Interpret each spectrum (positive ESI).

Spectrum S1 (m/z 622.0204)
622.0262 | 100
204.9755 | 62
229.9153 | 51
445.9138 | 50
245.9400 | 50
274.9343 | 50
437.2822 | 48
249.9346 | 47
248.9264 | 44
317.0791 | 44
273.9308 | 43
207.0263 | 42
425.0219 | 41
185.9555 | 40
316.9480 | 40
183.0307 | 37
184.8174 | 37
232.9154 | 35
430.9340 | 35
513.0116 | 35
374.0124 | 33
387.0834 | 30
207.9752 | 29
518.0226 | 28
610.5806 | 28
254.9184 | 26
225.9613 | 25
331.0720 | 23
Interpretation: Likely inorganic or metal-containing ion. Estimated probability 0.65. RT 0.4 min.

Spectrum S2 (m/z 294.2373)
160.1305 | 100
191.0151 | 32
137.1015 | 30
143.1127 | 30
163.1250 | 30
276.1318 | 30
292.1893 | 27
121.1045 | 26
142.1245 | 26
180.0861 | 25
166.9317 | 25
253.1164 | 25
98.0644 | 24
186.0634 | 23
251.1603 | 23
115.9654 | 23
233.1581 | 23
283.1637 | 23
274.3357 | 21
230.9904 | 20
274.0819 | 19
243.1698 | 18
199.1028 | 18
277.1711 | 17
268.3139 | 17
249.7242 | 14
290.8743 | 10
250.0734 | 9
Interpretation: Ion formula probably C16H33NNaO2+. Another ion of the same compound would help confirm this. Much of the strong signal is not assigned to this ion. RT 5.0 min.

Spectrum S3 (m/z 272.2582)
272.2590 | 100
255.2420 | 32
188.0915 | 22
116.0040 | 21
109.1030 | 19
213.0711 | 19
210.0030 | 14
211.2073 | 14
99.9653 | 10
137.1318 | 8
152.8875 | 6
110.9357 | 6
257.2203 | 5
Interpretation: The ion is C16H34NO2+. This scan alone may not settle the call. RT 6.2 min.

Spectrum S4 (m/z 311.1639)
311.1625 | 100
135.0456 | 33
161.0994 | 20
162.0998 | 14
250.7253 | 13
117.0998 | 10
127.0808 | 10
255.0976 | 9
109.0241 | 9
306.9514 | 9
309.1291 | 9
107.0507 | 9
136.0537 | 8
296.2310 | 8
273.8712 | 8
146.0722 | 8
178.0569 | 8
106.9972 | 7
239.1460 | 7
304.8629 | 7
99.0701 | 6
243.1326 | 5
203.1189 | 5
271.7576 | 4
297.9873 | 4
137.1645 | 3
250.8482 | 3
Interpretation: Tentatively Avobenzone, COc1ccc(C(=O)CC(=O)c2ccc(C(C)(C)C)cc2)cc1 (C20H22O3, [M+H]+). RT 7.5 min.

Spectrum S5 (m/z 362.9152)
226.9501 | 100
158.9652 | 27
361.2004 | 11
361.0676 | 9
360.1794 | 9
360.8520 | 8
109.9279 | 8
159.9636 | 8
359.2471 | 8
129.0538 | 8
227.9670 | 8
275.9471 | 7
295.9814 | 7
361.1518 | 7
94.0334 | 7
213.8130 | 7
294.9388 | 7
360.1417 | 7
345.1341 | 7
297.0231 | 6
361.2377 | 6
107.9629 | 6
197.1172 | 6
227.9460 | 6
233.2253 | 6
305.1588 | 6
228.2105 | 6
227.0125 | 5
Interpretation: Likely inorganic or metal-containing ion. This scan alone may not settle the call. Estimated probability 0.74. RT 10.0 min.

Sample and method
Species: Homo sapiens
Instrument: maXis
Study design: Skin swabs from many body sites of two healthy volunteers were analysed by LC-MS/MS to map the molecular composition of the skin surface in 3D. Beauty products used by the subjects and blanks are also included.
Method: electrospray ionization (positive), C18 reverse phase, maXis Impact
Material: skin swab
Extract: ethanol-water (1:1)
Clinical group: healthy
Title: 3D molecular analysis of skin surface -man -Woman. MS/MS Data
Accession: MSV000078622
